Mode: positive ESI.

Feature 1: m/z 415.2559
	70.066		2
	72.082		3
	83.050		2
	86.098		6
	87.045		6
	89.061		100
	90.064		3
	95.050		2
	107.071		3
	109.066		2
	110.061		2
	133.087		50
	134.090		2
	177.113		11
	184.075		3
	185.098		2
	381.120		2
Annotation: Likely Nonaethylene glycol, OCCOCCOCCOCCOCCOCCOCCOCCOCCO (C18H38O10, [M+H]+). Class: Organooxygen compounds. Estimated probability 0.89. RT = 3.9 min.
Possible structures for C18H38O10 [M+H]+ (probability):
  Nonaethylene glycol, OCCOCCOCCOCCOCCOCCOCCOCCOCCO: 0.89
  something else: 0.11
Peaks:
  87.045 C4H7O2+
  89.061 C4H9O2+ (*CCOCCO)
  177.113 C8H17O4+ (*CCOCCOCCOCCO)

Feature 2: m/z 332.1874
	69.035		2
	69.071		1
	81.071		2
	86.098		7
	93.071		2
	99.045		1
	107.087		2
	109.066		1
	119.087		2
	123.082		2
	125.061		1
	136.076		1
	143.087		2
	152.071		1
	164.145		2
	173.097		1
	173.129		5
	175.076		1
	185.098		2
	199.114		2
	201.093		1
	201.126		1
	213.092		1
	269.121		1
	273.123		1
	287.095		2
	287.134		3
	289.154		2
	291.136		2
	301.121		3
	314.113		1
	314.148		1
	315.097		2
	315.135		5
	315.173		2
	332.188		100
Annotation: Tentative composition C19H26NO4+. Estimated probability 0.72. RT = 3.9 min.
Peaks:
  69.035 C4H5O+
  81.071 C6H9+
  86.098 C5H12N+
  93.071 C7H9+
  99.045 C5H7O2+
  107.087 C8H11+
  109.066 C7H9O+
  119.087 C9H11+
  125.061 C7H9O2+
  136.076 C8H10NO+
  143.087 C11H11+
  152.071 C8H10NO2+
  164.145 C11H18N+
  173.097 C12H13O+
  175.076 C11H11O2+
  185.098 C13H13O+
  199.114 C14H15O+
  201.093 C13H13O2+
  213.092 C14H13O2+
  332.188 C19H26NO4+ (precursor)

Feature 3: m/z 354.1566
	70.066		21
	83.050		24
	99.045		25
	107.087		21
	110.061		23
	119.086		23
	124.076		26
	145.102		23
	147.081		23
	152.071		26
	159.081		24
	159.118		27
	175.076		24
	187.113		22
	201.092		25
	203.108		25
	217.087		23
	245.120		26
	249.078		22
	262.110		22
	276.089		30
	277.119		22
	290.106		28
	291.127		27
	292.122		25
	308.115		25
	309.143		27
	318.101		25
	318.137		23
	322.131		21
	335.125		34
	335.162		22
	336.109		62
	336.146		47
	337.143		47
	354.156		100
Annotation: Probably not a sample metabolite as such: calcium adduct ion, CaC14H29NO5Na+. Estimated probability 0.64. RT = 4.0 min

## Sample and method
Source given for the study: environmental samples
Preparation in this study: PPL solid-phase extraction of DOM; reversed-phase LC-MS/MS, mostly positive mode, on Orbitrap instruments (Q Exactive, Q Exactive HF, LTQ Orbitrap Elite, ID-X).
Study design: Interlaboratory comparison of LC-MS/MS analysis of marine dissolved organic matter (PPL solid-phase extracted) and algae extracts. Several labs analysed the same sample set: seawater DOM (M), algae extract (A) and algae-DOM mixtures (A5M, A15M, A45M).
Method: laboratory 12
Material: algae extract 45% in marine DOM
Extract: PPL solid-phase extraction
Dataset: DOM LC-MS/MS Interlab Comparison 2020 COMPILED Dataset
Tags: Dissolved Organic Matter, interlab comparison
